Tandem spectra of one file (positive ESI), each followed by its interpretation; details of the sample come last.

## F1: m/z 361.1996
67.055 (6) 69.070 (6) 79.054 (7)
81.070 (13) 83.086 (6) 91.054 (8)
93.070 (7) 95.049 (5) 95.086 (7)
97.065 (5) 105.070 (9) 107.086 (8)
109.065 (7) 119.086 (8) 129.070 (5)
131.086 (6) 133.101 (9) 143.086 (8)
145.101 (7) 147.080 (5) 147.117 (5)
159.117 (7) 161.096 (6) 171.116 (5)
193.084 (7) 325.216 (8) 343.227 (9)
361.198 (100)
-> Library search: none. Formula: undetermined. Fragments with one fitting formula: 171.116 C13H15+, 159.117 C12H15+, 147.080 C10H11O+, 143.086 C11H11+, 129.070 C10H9+, 119.086 C9H11+, 109.065 C7H9O+, 107.086 C8H11+, 105.070 C8H9+, 97.065 C6H9O+, 95.086 C7H11+, 95.049 C6H7O+, 93.070 C7H9+, 91.054 C7H7+, 83.086 C6H11+, 81.070 C6H9+, 79.054 C6H7+, 69.070 C5H9+, 67.055 C5H7+. Often a marker: 91.054 (benzyl or tropylium); isomers are possible. Retention time: 4.8 min.

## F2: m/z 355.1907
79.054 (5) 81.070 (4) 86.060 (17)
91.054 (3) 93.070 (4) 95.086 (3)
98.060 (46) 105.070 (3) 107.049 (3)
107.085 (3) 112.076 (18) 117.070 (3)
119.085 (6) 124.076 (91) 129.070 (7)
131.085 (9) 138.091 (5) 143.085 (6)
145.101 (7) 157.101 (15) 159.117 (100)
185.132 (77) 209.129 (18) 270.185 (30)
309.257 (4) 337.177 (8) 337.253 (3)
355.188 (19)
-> The ion is C22H27O4+. This scan alone may not settle the call. Retention time: 4.9 min.

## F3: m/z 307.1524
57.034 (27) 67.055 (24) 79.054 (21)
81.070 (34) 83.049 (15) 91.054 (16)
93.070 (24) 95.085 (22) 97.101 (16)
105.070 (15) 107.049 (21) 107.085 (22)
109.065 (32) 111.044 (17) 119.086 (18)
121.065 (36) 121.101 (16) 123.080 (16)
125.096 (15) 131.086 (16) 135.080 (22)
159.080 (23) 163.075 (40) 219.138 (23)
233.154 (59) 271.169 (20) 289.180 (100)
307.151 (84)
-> C15H24NaO5+; most likely C15H24O5 as [M+Na]+. No structure assigned. This scan alone may not settle the call. Retention time: 4.9 min.
Peak formulas, by exact mass: 307.151: C15H24NaO5+ (precursor) | 233.154: C15H21O2+ loss of H3NaO3 | 219.138: C14H19O2+ loss of CH5NaO3 | 163.075: C10H11O2+ | 159.080: C11H11O+ | 135.080: C9H11O+ | 125.096: C8H13O+ | 123.080: C8H11O+ | 121.065: C8H9O+ | 119.086: C9H11+ | 111.044: C6H7O2+ | 109.065: C7H9O+ | 107.085: C8H11+ | 107.049: C7H7O+ | 105.070: C8H9+ | 97.101: C7H13+ | 95.085: C7H11+ | 93.070: C7H9+ | 91.054: C7H7+ | 83.049: C5H7O+ | 81.070: C6H9+ | 79.054: C6H7+ | 67.055: C5H7+ | 57.034: C3H5O+

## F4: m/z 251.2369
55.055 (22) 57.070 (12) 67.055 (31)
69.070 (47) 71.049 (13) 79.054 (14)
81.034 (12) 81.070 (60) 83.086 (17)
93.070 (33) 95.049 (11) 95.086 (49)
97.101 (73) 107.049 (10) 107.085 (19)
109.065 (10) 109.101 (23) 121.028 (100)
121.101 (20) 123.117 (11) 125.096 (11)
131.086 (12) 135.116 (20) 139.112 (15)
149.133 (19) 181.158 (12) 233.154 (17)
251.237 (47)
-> Tentative composition C17H31O+. Retention time: 5.0 min.
Peak formulas, by exact mass: 251.237: C17H31O+ (precursor) | 181.158: C12H21O+ loss of C5H10 | 149.133: C11H17+ | 139.112: C9H15O+ | 125.096: C8H13O+ | 123.117: C9H15+ | 109.101: C8H13+ | 109.065: C7H9O+ | 107.085: C8H11+ | 97.101: C7H13+ | 95.086: C7H11+ | 95.049: C6H7O+ | 93.070: C7H9+ | 83.086: C6H11+ | 81.070: C6H9+ | 81.034: C5H5O+ | 79.054: C6H7+ | 71.049: C4H7O+ | 69.070: C5H9+ | 67.055: C5H7+ | 57.070: C4H9+ | 55.055: C4H7+

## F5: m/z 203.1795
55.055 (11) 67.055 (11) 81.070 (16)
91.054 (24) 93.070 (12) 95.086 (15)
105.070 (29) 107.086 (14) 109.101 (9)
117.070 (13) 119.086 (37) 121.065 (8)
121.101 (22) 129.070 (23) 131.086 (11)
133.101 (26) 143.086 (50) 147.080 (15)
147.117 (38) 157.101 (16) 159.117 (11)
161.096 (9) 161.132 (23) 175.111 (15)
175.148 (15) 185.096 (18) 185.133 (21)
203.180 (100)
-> The ion is C15H23+. Retention time: 5.1 min.
Peak formulas, by exact mass: 203.180: C15H23+ (precursor) | 175.148: C13H19+ loss of C2H4 | 161.132: C12H17+ loss of C3H6 | 159.117: C12H15+ loss of C3H8 | 119.086: C9H11+ loss of C6H12 | 117.070: C9H9+ loss of C6H14 | 109.101: C8H13+ loss of C7H10 | 107.086: C8H11+ loss of C7H12 | 105.070: C8H9+ loss of C7H14 | 95.086: C7H11+ | 93.070: C7H9+ | 91.054: C7H7+ | 81.070: C6H9+ | 67.055: C5H7+ | 55.055: C4H7+

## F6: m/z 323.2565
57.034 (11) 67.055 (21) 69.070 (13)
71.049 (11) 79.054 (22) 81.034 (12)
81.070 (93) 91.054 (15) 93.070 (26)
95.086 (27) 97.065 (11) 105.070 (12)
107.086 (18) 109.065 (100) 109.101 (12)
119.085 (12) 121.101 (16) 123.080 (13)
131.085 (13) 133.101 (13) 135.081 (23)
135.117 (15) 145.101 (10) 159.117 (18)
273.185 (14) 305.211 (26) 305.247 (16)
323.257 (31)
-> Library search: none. Formula: undetermined. Fragments with one fitting formula: 135.081 C9H11O+, 123.080 C8H11O+, 119.085 C9H11+, 109.101 C8H13+, 109.065 C7H9O+, 107.086 C8H11+, 105.070 C8H9+, 97.065 C6H9O+, 95.086 C7H11+, 93.070 C7H9+, 91.054 C7H7+, 81.070 C6H9+, 81.034 C5H5O+, 79.054 C6H7+, 71.049 C4H7O+, 69.070 C5H9+, 67.055 C5H7+. Often a marker: 91.054 (benzyl or tropylium); isomers are possible. Retention time: 5.3 min.

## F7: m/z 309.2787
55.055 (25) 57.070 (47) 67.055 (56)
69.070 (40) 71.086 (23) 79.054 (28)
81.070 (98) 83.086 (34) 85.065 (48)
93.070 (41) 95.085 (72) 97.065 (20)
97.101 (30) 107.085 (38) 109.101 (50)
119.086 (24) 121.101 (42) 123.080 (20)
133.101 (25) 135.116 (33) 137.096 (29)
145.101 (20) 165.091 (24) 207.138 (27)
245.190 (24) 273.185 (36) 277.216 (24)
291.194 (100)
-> The ion is C20H37O2+. Retention time: 5.7 min.
Peak formulas, by exact mass: 137.096: C9H13O+ | 123.080: C8H11O+ | 119.086: C9H11+ | 109.101: C8H13+ | 107.085: C8H11+ | 97.101: C7H13+ | 97.065: C6H9O+ | 95.085: C7H11+ | 93.070: C7H9+ | 85.065: C5H9O+ | 83.086: C6H11+ | 81.070: C6H9+ | 79.054: C6H7+ | 71.086: C5H11+ | 69.070: C5H9+ | 67.055: C5H7+ | 57.070: C4H9+ | 55.055: C4H7+

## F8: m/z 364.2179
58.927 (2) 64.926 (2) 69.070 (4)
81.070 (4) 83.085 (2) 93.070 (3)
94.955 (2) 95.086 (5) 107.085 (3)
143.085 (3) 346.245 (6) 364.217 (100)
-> Tentative composition C19H32NaO5+. The selected precursor is its M+1 isotope peak. Retention time: 5.8 min.

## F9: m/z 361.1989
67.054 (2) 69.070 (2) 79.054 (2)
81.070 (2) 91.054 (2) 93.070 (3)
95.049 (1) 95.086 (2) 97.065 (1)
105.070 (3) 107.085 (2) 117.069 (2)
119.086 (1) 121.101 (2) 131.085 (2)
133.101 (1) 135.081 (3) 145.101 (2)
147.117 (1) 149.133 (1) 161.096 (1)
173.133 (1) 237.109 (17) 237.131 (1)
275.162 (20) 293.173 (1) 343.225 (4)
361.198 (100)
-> Tentative composition C19H30NaO5+. Another ion of the same compound would help confirm this. Retention time: 5.8 min.
Peak formulas, by exact mass: 361.198: C19H30NaO5+ (precursor) | 293.173: C15H26NaO4+ loss of C4H4O | 275.162: C15H24NaO3+ loss of C4H6O2 | 237.109: C11H18NaO4+ | 173.133: C13H17+ | 161.096: C11H13O+ | 149.133: C11H17+ | 135.081: C9H11O+ | 119.086: C9H11+ | 117.069: C9H9+ | 107.085: C8H11+ | 105.070: C8H9+ | 97.065: C6H9O+ | 95.086: C7H11+ | 95.049: C6H7O+ | 93.070: C7H9+ | 91.054: C7H7+ | 81.070: C6H9+ | 79.054: C6H7+ | 69.070: C5H9+ | 67.054: C5H7+

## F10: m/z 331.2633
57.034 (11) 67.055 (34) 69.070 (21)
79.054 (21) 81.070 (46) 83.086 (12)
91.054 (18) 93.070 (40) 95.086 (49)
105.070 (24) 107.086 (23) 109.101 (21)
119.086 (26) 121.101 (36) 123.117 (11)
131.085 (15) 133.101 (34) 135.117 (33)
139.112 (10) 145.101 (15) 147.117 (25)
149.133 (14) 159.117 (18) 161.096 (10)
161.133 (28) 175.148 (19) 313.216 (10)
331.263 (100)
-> A weak lead: FA 22:4;O, C22H36O3, [M+H-H2O]+. Retention time: 5.9 min.
Peak formulas, by exact mass: 331.263: C22H35O2+ (precursor) | 175.148: C13H19+ | 161.133: C12H17+ | 161.096: C11H13O+ | 159.117: C12H15+ | 149.133: C11H17+ | 139.112: C9H15O+ | 123.117: C9H15+ | 119.086: C9H11+ | 109.101: C8H13+ | 107.086: C8H11+ | 105.070: C8H9+ | 95.086: C7H11+ | 93.070: C7H9+ | 91.054: C7H7+ | 83.086: C6H11+ | 81.070: C6H9+ | 79.054: C6H7+ | 69.070: C5H9+ | 67.055: C5H7+ | 57.034: C3H5O+

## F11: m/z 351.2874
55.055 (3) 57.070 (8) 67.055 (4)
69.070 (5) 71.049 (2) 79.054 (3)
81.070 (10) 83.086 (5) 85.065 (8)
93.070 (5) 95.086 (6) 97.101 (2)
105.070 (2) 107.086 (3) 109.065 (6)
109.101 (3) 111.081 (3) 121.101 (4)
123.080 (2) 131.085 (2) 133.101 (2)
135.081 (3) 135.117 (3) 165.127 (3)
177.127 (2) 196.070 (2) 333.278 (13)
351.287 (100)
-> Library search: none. Formula: undetermined. Fragments with one fitting formula: 135.081 C9H11O+, 123.080 C8H11O+, 111.081 C7H11O+, 109.101 C8H13+, 109.065 C7H9O+, 107.086 C8H11+, 105.070 C8H9+, 97.101 C7H13+, 95.086 C7H11+, 93.070 C7H9+, 85.065 C5H9O+, 83.086 C6H11+, 81.070 C6H9+, 79.054 C6H7+, 71.049 C4H7O+, 69.070 C5H9+, 67.055 C5H7+, 57.070 C4H9+. Retention time: 6.0 min.

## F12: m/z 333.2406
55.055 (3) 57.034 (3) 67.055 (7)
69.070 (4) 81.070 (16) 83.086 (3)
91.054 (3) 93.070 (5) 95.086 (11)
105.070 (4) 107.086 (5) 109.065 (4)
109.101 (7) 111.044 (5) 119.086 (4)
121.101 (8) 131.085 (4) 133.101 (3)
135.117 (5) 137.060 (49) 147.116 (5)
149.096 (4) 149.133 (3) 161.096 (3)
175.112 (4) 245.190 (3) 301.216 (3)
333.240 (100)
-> Tentative composition C19H34NaO3+. Another ion of the same compound would help confirm this. Retention time: 6.4 min.
Peak formulas, by exact mass: 333.240: C19H34NaO3+ (precursor) | 245.190: C17H25O+ loss of C2H9NaO2 | 175.112: C12H15O+ | 161.096: C11H13O+ | 149.133: C11H17+ | 149.096: C10H13O+ | 137.060: C8H9O2+ | 119.086: C9H11+ | 111.044: C6H7O2+ | 109.101: C8H13+ | 109.065: C7H9O+ | 107.086: C8H11+ | 105.070: C8H9+ | 95.086: C7H11+ | 93.070: C7H9+ | 91.054: C7H7+ | 83.086: C6H11+ | 81.070: C6H9+ | 69.070: C5H9+ | 67.055: C5H7+ | 57.034: C3H5O+ | 55.055: C4H7+

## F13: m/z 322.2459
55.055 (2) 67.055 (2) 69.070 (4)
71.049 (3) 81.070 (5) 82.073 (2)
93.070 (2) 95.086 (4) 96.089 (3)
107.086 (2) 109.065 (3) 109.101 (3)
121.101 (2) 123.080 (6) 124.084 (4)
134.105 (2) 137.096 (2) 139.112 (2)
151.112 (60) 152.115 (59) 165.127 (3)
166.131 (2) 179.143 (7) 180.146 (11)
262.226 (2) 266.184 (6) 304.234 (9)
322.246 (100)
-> The ion is C20H33O3+. The selected precursor is its M+1 isotope peak. Retention time: 6.4 min.

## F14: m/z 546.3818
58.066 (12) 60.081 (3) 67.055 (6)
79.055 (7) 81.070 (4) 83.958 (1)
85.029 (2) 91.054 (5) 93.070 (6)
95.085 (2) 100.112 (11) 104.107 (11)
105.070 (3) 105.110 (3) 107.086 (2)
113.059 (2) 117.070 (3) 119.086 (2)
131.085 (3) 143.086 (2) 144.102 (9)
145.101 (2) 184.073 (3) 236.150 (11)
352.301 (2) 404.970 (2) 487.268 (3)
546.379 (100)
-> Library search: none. Tentative formulas, best first: C29H56NO6S+ (score 0.20, explains 89%). Fragments with one fitting formula: 144.102 C7H14NO2+, 143.086 C11H11+, 119.086 C9H11+, 117.070 C9H9+, 113.059 C6H9O2+, 107.086 C8H11+, 105.070 C8H9+, 104.107 C5H14NO+, 100.112 C6H14N+, 93.070 C7H9+, 91.054 C7H7+, 85.029 C4H5O2+, 81.070 C6H9+, 79.055 C6H7+, 67.055 C5H7+, 60.081 C3H10N+, 58.066 C3H8N+. Often a marker: 104.107 (choline), 91.054 (benzyl or tropylium), 85.029 (the acylcarnitine marker); isomers are possible. Retention time: 6.4 min.

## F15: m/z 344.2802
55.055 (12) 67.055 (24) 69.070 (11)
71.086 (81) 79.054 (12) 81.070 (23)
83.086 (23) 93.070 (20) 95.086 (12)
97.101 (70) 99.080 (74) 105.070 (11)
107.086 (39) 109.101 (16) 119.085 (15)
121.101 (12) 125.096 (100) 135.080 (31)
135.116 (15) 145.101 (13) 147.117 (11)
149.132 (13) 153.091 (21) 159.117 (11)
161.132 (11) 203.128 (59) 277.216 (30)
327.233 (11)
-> C19H38NO4+; most likely C19H34O4 as [M+NH4]+. No structure assigned. Likely class: Fatty Acyls. Retention time: 6.5 min.
Peak formulas, by exact mass: 277.216: C18H29O2+ loss of CH9NO2 | 203.128: C10H19O4+ | 161.132: C12H17+ | 159.117: C12H15+ | 153.091: C9H13O2+ | 149.132: C11H17+ | 135.080: C9H11O+ | 125.096: C8H13O+ | 119.085: C9H11+ | 109.101: C8H13+ | 107.086: C8H11+ | 105.070: C8H9+ | 99.080: C6H11O+ | 97.101: C7H13+ | 95.086: C7H11+ | 93.070: C7H9+ | 83.086: C6H11+ | 81.070: C6H9+ | 79.054: C6H7+ | 71.086: C5H11+ | 69.070: C5H9+ | 67.055: C5H7+ | 55.055: C4H7+

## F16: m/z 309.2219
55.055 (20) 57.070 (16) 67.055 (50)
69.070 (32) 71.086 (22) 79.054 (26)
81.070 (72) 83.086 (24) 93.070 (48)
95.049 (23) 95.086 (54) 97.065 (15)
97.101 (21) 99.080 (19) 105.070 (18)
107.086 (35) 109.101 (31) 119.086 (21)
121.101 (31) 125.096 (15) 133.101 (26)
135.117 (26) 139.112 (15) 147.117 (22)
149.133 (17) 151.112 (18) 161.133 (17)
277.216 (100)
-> Tentative composition C22H29O+. This scan alone may not settle the call. Retention time: 6.6 min.
Peak formulas, by exact mass: 161.133: C12H17+ | 151.112: C10H15O+ | 149.133: C11H17+ | 139.112: C9H15O+ | 125.096: C8H13O+ | 119.086: C9H11+ | 109.101: C8H13+ | 107.086: C8H11+ | 105.070: C8H9+ | 99.080: C6H11O+ | 97.101: C7H13+ | 97.065: C6H9O+ | 95.086: C7H11+ | 95.049: C6H7O+ | 93.070: C7H9+ | 83.086: C6H11+ | 81.070: C6H9+ | 79.054: C6H7+ | 71.086: C5H11+ | 69.070: C5H9+ | 67.055: C5H7+ | 57.070: C4H9+ | 55.055: C4H7+
Ranked candidates: CC(C=CC=C(C)C=CC1C(C)=CC(O)CC1(C)C)=CC=CC=O as [M+H-H2O]+ 0.14 | CC(C=CC=C(C)C=CC=CC1=C(C)C=CCC1(C)C)=CC=O as [M+H]+ 0.08 | 2,6,11,15-tetramethyloctadeca-2,4,6,8,10,12,14,16-octaenal, CC=CC(C)=CC=CC(C)=CC=CC=C(C)C=CC=C(C)C=O as [M+H]+ 0.03 | something else 0.75

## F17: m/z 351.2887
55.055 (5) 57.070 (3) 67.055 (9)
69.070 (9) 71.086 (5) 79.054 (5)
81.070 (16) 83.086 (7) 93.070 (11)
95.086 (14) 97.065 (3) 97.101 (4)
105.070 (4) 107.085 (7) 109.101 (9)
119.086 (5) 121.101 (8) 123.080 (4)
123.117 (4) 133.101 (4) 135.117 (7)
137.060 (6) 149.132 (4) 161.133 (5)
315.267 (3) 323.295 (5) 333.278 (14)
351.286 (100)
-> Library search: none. Formula: undetermined. Precursor loses H2O to 333.278, 2 H2O to 315.267. Fragments with one fitting formula: 161.133 C12H17+, 149.132 C11H17+, 137.060 C8H9O2+, 123.117 C9H15+, 123.080 C8H11O+, 119.086 C9H11+, 109.101 C8H13+, 107.085 C8H11+, 105.070 C8H9+, 97.101 C7H13+, 97.065 C6H9O+, 95.086 C7H11+, 93.070 C7H9+, 83.086 C6H11+, 81.070 C6H9+, 79.054 C6H7+, 71.086 C5H11+, 69.070 C5H9+, 67.055 C5H7+, 57.070 C4H9+, 55.055 C4H7+. Retention time: 6.6 min.

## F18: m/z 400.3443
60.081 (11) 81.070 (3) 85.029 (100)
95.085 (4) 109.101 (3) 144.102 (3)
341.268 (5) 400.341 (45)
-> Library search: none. Formula: undetermined. Fragments with one fitting formula: 85.029 C4H5O2+, 60.081 C3H10N+. Often a marker: 85.029 (the acylcarnitine marker); isomers are possible. Retention time: 6.8 min.

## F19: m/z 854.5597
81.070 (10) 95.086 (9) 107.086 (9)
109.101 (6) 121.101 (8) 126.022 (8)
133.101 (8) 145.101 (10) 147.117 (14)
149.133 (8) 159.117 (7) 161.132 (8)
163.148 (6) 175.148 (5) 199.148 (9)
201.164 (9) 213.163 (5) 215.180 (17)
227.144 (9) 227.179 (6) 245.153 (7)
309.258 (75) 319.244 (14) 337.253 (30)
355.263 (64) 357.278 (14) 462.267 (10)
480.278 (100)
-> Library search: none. Formula: undetermined. Fragments with one fitting formula: 163.148 C12H19+, 161.132 C12H17+, 159.117 C12H15+, 149.133 C11H17+, 109.101 C8H13+, 107.086 C8H11+, 95.086 C7H11+, 81.070 C6H9+. Retention time: 7.0 min.

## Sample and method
Source given for the study: environmental samples
Acquired on: Q Exactive
Method: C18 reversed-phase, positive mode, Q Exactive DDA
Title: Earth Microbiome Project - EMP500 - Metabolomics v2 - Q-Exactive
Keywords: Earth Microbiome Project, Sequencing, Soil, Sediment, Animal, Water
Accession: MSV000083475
